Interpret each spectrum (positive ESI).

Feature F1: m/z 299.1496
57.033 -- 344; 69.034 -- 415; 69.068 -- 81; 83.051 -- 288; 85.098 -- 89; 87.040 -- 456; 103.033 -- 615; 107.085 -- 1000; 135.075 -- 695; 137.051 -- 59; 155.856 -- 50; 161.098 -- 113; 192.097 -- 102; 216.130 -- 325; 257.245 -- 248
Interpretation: Low-mass fragments fit 69.068 C5H9+, 57.033 C3H5O+. It comes off at 10.6 min.

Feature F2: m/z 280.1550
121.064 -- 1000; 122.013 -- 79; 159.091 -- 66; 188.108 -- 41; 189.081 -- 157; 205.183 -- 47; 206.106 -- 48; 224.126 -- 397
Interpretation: Ranked ion formulas (unconfirmed): C15H22NO4+ (score 0.73, explains 86%). It comes off at 10.1 min.

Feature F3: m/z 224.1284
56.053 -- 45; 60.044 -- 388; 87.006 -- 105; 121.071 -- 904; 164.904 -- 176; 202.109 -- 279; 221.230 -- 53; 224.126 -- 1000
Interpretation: Low-mass fragments fit 87.006 C3H3O3+, 60.044 C2H6NO+. It comes off at 11.3 min.

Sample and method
Organism or sample type: Streptomyces sp.
Mass spectrometer: 6530A Q-TOF LC/MS
Sample: latitude and longitude as deposited: 26.59 N, 102.03 W; strain: CC228A
Study: Mexican Actinobacterial Isolates
Tags: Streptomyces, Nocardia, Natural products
